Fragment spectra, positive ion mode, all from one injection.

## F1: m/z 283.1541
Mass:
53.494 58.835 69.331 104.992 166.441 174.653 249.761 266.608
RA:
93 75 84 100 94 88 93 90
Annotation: Best ion formula, uncertain: C15H23O5+. A better scan would help confirm this. Much of the strong signal is not assigned to this ion. The spectrum may be mixed. Retention time: 288 s. Energy setting: 30.

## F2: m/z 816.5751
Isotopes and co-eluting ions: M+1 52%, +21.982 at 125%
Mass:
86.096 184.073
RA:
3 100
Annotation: Best ion formula, uncertain: C44H83NO10P+. (p = 0.81). Retention time: 289 s. Energy setting: 30.
Fragment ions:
184.073 = C5H15NO4P+

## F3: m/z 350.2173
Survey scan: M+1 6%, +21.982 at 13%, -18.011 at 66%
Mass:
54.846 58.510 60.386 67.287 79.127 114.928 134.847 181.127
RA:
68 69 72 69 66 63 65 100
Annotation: Best ion formula, uncertain: C16H32NO7+. A better scan would help confirm this. Much of the strong signal is not assigned to this ion. Retention time: 289 s. Energy setting: 30.

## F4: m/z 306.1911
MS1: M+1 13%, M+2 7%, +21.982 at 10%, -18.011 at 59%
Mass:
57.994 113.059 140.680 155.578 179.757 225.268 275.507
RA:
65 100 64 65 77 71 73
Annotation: Best ion formula, uncertain: C14H28NO6+. A better scan would help confirm this. Much of the strong signal is not assigned to this ion. Retention time: 289 s. Energy setting: 30.

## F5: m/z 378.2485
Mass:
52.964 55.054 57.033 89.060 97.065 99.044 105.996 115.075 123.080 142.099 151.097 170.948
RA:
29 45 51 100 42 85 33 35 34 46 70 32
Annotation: Likely formula C18H32O7 ([M+NH4]+, ion C18H36NO7+). A better scan would help confirm this. (p = 0.85) The spectrum may be mixed. Retention time: 289 s. Energy setting: 30.
Fragment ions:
55.054 = C4H7+
57.033 = C3H5O+
89.060 = C4H9O2+
97.065 = C6H9O+
99.044 = C5H7O2+
115.075 = C6H11O2+
123.080 = C8H11O+
151.097 = C6H15O4+

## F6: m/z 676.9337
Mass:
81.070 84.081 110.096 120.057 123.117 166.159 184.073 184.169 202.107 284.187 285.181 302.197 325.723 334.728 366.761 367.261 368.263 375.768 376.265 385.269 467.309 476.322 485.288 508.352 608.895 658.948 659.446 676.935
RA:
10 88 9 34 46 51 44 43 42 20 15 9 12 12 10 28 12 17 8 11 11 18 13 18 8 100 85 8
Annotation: Low-mass fragments fit 166.159 C11H20N+, 123.117 C9H15+, 110.096 C7H12N+, 84.081 C5H10N+, 81.070 C6H9+. Possible markers: 84.081 (lysine or pipecolate immonium). No formula scored well. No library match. The spectrum may be mixed. Retention time: 289 s. Energy setting: 30.

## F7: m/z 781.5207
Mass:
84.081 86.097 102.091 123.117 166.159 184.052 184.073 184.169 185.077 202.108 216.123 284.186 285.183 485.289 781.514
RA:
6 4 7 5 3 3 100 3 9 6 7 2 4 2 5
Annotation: Best ion formula, uncertain: C43H75NO9P+. The spectrum may be mixed. Retention time: 289 s. Energy setting: 30.

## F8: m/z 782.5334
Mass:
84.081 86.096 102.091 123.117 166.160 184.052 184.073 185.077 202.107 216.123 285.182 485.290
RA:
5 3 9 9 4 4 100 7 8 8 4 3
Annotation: Best ion formula, uncertain: C43H77NO9P+. The spectrum may be mixed. Retention time: 289 s. Energy setting: 30.
Fragment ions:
84.081 = C5H10N+
102.091 = C5H12NO+
123.117 = C9H15+
166.160 = C11H20N+
184.073 = C5H15NO4P+
202.107 = C9H16NO4+
216.123 = C10H18NO4+
285.182 = C12H30O5P+

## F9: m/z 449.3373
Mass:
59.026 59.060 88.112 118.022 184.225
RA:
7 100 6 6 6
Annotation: Best ion formula, uncertain: C26H45N2O4+. A better scan would help confirm this. (p = 0.83) The spectrum may be mixed. Retention time: 289 s. Energy setting: 30.
Fragment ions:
59.060 = C2H7N2+
88.112 = C5H14N+

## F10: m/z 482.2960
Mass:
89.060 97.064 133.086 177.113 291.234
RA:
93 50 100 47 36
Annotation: Ion formula C22H44NO10+; adduct and structure open. A better scan would help confirm this. (p = 0.95) The spectrum may be mixed. Retention time: 290 s. Energy setting: 30.
Fragment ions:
89.060 = C4H9O2+
97.064 = C6H9O+
133.086 = C6H13O3+

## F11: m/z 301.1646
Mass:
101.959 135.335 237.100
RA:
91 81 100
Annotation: Ion formula C15H25O6+; adduct and structure open. This ion alone may not settle the call. Much of the strong signal is not assigned to this ion. The spectrum may be mixed. Retention time: 290 s. Energy setting: 30.

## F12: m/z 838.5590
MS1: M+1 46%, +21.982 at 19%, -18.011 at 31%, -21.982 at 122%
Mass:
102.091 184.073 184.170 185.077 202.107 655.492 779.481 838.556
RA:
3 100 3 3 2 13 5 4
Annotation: Tentatively CCCCCCCCC=CCC=CC=CC(O)CCCC(=O)OCC(COP(=O)([O-])OCC[N+](C)(C)C)OC(=O)CCCCCCCCc1oc(CCC)c(C)c1C or a related isomer (C46H80NO10P, [M+H]+). (p = 0.51). Retention time: 290 s. Energy setting: 30.
Fragment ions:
184.073 = C5H15NO4P+
838.556 = C46H81NO10P+ precursor

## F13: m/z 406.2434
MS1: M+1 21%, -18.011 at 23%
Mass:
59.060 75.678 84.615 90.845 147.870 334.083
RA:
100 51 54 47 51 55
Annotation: Best ion formula, uncertain: C19H36NO8+. A better scan would help confirm this. Much of the strong signal is not assigned to this ion. Retention time: 290 s. Energy setting: 30.

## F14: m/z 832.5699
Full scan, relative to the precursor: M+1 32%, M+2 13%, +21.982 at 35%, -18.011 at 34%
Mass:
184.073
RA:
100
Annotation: Best ion formula, uncertain: C44H83NO11P+. (p = 0.72). Retention time: 290 s. Energy setting: 30.
Chance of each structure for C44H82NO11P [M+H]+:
p-isopgf2-pc, CCCCCCCCCCCCCCCC(=O)OCC(COP(=O)([O-])OCC[N+](C)(C)C)OC(=O)CCCC=CCC1C(O)CC(O)C1C=CC(O)CCCCC 10%
CCCCCCCCCCCCCCCC(=O)OC(COC(=O)CCCCCCC1C(O)CC(=O)C1C=CC(O)CCCCC)COP(=O)([O-])OCC[N+](C)(C)C 3%
something else 87%
Fragment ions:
184.073 = C5H15NO4P+

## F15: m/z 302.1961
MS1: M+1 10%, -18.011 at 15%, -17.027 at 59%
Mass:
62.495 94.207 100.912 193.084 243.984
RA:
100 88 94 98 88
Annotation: Ion formula C15H28NO5+; adduct and structure open. A better scan would help confirm this. Much of the strong signal is not assigned to this ion. Retention time: 290 s. Energy setting: 30.

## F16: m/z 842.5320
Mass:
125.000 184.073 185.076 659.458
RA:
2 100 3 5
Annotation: Best ion formula, uncertain: C46H78NNaO9P+. This ion alone may not settle the call. (p = 0.79) The spectrum may be mixed. Retention time: 290 s. Energy setting: 30.
Fragment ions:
659.458 = C43H64O3P+

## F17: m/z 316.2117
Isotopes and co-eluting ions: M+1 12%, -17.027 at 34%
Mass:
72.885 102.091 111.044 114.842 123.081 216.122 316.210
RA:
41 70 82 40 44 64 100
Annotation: Best ion formula, uncertain: C16H30NO5+. (p = 0.64). Retention time: 290 s. Energy setting: 30.
Chance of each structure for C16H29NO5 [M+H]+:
COC(=O)CCC(=O)OCCN1C(C)(C)CC(O)CC1(C)C 12%
something else 88%
Fragment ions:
102.091 = C5H12NO+
111.044 = C6H7O2+
123.081 = C8H11O+
216.122 = C10H18NO4+
316.210 = C16H30NO5+ precursor

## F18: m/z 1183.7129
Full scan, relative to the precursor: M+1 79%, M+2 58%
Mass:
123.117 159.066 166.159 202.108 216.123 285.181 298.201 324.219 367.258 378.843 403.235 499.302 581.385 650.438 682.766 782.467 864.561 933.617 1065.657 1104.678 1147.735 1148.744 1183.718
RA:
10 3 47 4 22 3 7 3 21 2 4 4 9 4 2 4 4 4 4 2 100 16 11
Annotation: Mass differences fit HCl to 1147.735. Low-mass fragments fit 166.159 C11H20N+, 123.117 C9H15+. No formula scored well. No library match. Retention time: 290 s. Energy setting: 30.

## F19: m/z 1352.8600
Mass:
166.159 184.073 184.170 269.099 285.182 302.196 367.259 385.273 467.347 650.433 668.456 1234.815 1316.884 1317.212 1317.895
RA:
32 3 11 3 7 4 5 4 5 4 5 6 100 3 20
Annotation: Mass differences fit HCl to 1316.884. Low-mass fragments fit 166.159 C11H20N+. No formula scored well. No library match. Retention time: 290 s. Energy setting: 30.

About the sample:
Species: Caenorhabditis elegans
Acquired on: Thermo Orbitrap ID-X Tribrid
Material: whole worms (day 1 adults)
Medium: NGM plates with OP50, 51 mM NaCl
Time: day 1 adult
Genotype: osm-8(dr170) mutant
Method: positive mode lipidomics, C18
Sample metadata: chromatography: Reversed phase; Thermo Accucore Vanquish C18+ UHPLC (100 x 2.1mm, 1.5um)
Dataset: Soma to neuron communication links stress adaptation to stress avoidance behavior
